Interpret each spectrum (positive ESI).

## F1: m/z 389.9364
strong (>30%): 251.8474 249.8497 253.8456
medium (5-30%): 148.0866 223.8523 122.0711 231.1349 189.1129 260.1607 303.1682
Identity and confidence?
Fragments with one fitting formula: 148.0866 C8H10N3+, 122.0711 C6H8N3+. No formula scored well. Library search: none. Retention time: 8.7 min.

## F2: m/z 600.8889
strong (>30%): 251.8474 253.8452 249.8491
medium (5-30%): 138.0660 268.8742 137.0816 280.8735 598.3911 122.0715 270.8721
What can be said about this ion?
Reads as inorganic or metal-containing ion. Estimated probability 0.80. Retention time: 7.8 min.

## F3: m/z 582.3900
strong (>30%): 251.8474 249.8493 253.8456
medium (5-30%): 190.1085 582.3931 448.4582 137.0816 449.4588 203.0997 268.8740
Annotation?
No formula scored well. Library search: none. Retention time: 8.3 min.

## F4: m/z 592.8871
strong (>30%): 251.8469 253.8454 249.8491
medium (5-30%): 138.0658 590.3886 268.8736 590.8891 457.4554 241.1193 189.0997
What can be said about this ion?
Fragments with one fitting formula: 138.0658 C6H8N3O+. No formula scored well. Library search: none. Retention time: 7.5 min.

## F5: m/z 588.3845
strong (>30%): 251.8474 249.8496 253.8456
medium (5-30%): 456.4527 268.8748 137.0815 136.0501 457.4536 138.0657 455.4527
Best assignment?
Fragments with one fitting formula: 138.0657 C6H8N3O+. No formula scored well. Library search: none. Retention time: 7.9 min.

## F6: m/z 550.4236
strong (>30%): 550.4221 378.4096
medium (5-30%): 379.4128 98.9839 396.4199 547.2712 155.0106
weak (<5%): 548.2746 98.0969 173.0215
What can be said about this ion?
Likely formula C29H60NO6P ([M+H]+, ion C29H61NO6P+). Likely class: Glycerophospholipids. Estimated probability 0.89. Retention time: 16.8 min.
Annotated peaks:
- 98.0969 C6H12N+
- 98.9839 H4O4P+
- 155.0106 C3H8O5P+
- 173.0215 C3H10O6P+
- 378.4096 C26H52N+
- 396.4199 C26H54NO+
- 550.4221 C29H61NO6P+ precursor

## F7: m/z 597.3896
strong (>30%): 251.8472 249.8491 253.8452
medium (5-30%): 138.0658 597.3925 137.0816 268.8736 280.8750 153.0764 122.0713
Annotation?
Fragments with one fitting formula: 138.0658 C6H8N3O+, 122.0713 C6H8N3+. No formula scored well. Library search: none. Retention time: 7.4 min.

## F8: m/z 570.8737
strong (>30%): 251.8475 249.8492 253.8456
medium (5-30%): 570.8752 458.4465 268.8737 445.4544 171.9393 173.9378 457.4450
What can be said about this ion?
Reads as inorganic or metal-containing ion. Estimated probability 0.80. Retention time: 7.8 min.

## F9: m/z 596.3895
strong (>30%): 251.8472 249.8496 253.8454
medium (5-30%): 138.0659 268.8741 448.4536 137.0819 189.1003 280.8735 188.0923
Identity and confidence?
Fragments with one fitting formula: 138.0659 C6H8N3O+. No formula scored well. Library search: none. Retention time: 7.5 min.

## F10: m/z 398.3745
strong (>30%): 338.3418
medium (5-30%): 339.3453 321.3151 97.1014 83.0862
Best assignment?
Ranked ion formulas (unconfirmed): C23H48N3O2+ 0.52. Top candidate: [M+H]+ of C23H47N3O2. Assuming C23H48N3O2+: main product ions: 338.3418 C22H44NO+, 321.3151 C22H41O+, 97.1014 C7H13+, 83.0862 C6H11+. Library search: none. Retention time: 16.9 min.

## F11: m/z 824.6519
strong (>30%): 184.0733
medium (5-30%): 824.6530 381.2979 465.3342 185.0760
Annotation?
Likely formula C48H90NO7P ([M+H]+, ion C48H91NO7P+). Likely class: Glycerophospholipids. Estimated probability 0.82. Retention time: 15.6 min.
Annotated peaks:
- 184.0733 C5H15NO4P+
- 381.2979 C23H41O4+
- 465.3342 C24H50O6P+
- 824.6530 C48H91NO7P+ precursor

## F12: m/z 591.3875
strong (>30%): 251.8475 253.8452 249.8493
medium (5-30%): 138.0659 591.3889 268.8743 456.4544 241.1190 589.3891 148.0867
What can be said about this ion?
Fragments with one fitting formula: 148.0867 C8H10N3+, 138.0659 C6H8N3O+. No formula scored well. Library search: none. Retention time: 8.1 min.

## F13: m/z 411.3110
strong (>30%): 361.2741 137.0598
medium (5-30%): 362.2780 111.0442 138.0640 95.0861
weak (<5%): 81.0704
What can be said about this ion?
Ion formula probably C24H43O5+. Estimated probability 0.73. Retention time: 14.2 min.
Annotated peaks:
- 81.0704 C6H9+
- 95.0861 C7H11+
- 111.0442 C6H7O2+
- 137.0598 C8H9O2+
- 361.2741 C23H37O3+ (loss of CH6O2)

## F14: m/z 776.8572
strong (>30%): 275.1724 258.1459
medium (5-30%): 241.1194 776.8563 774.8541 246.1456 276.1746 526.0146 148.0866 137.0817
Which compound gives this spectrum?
Fragments with one fitting formula: 148.0866 C8H10N3+. No formula scored well. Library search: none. Retention time: 7.4 min.

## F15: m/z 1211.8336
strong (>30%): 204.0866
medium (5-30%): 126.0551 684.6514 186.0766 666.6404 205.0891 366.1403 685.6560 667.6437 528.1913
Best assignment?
[M+H]+ of C62H118N2O20; a weak lead is CCCCCCCCCCCCCCCCCCCCCCC(O)C(=O)NC(COC1OC(CO)C(O)C(OC2OC(CO)C(O)C(O)C2NC(C)=O)C1OC1OC(CO)C(O)C(O)C1O)C(O)C(O)CCCCCCCCCCCCCC or something close to it. Estimated probability 0.52. Retention time: 14.8 min.
Annotated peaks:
- 126.0551 C6H8NO2+
- 186.0766 C8H12NO4+
- 204.0866 C8H14NO5+
- 366.1403 C14H24NO10+

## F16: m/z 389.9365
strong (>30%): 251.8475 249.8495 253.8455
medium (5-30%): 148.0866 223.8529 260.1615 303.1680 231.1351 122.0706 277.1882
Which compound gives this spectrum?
Fragments with one fitting formula: 148.0866 C8H10N3+, 122.0706 C6H8N3+. No formula scored well. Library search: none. Retention time: 7.6 min.

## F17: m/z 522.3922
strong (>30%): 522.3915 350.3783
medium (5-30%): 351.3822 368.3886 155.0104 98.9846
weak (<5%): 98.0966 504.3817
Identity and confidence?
Tentatively the lipid LPE O-22:1 (C27H56NO6P, [M+H]+). Estimated probability 0.87. Retention time: 15.1 min.
Annotated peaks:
- 98.0966 C6H12N+
- 98.9846 H4O4P+
- 155.0104 C3H8O5P+
- 350.3783 C24H48N+
- 368.3886 C24H50NO+
- 504.3817 C27H55NO5P+ (loss of H2O)
- 522.3915 C27H57NO6P+ precursor

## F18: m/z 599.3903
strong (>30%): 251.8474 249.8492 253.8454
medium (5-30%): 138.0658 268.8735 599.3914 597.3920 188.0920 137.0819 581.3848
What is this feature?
Fragments with one fitting formula: 138.0658 C6H8N3O+. No formula scored well. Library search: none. Retention time: 7.6 min.

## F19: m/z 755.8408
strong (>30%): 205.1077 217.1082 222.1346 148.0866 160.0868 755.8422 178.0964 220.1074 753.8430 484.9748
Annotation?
Fragments with one fitting formula: 160.0868 C9H10N3+, 148.0866 C8H10N3+. No formula scored well. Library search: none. Retention time: 7.4 min.

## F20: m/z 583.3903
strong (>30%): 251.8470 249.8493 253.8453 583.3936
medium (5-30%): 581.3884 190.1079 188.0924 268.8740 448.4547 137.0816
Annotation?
No formula scored well. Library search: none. Retention time: 7.5 min.

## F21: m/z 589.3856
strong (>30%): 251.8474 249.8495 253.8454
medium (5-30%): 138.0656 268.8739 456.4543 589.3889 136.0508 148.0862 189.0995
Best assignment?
Fragments with one fitting formula: 148.0862 C8H10N3+, 138.0656 C6H8N3O+. No formula scored well. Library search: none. Retention time: 8.1 min.

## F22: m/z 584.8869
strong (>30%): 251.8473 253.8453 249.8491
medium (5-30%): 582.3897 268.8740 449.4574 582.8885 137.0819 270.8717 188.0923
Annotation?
No formula scored well. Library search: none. Retention time: 7.7 min.

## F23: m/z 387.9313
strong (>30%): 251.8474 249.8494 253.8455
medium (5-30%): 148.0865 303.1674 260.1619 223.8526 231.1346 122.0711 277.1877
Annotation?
Fragments with one fitting formula: 148.0865 C8H10N3+, 122.0711 C6H8N3+. No formula scored well. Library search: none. Retention time: 7.6 min.

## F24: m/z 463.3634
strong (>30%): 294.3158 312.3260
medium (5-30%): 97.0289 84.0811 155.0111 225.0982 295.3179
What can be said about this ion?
Fragments with one fitting formula: 97.0289 C5H5O2+, 84.0811 C5H10N+. Ranked ion formulas (unconfirmed): C26H47N4O3+ 0.38. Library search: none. Retention time: 12.5 min.

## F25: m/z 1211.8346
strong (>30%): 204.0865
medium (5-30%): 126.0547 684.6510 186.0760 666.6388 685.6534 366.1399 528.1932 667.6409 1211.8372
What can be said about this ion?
[M+H]+ of C62H118N2O20; a weak lead is CCCCCCCCCCCCCCCCCCCCCCC(O)C(=O)NC(COC1OC(CO)C(O)C(OC2OC(CO)C(O)C(O)C2NC(C)=O)C1OC1OC(CO)C(O)C(O)C1O)C(O)C(O)CCCCCCCCCCCCCC or something close to it. Estimated probability 0.52. Retention time: 15.3 min.
Annotated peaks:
- 126.0547 C6H8NO2+
- 186.0760 C8H12NO4+
- 204.0865 C8H14NO5+
- 366.1399 C14H24NO10+
- 1211.8372 C62H119N2O20+ precursor

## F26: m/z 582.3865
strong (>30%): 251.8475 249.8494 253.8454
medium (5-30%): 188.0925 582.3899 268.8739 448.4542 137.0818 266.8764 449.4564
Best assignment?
No formula scored well. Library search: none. Retention time: 7.7 min.

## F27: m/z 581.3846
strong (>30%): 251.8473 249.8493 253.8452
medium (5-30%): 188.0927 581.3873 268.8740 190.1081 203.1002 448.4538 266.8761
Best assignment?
No formula scored well. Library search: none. Retention time: 7.5 min.

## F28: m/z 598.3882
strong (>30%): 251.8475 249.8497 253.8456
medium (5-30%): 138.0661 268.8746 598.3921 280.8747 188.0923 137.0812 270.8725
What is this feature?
Fragments with one fitting formula: 138.0661 C6H8N3O+. No formula scored well. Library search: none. Retention time: 7.8 min.

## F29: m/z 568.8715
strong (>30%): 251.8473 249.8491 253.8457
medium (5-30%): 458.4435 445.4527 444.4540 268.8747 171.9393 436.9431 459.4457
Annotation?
Reads as inorganic or metal-containing ion. Estimated probability 0.80. Retention time: 7.9 min.

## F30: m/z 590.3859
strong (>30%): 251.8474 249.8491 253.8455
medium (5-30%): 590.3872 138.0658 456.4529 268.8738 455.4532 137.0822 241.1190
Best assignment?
Fragments with one fitting formula: 138.0658 C6H8N3O+. No formula scored well. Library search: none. Retention time: 7.7 min.

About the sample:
Organism: Agelas (sponge)
Study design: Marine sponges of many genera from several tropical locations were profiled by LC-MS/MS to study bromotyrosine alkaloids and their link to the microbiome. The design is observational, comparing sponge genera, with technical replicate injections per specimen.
Extract: dichloromethane-methanol (1:1)
Method: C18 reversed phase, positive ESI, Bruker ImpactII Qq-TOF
Setting: Solomon Islands
Material: frozen sponge tissue
Title: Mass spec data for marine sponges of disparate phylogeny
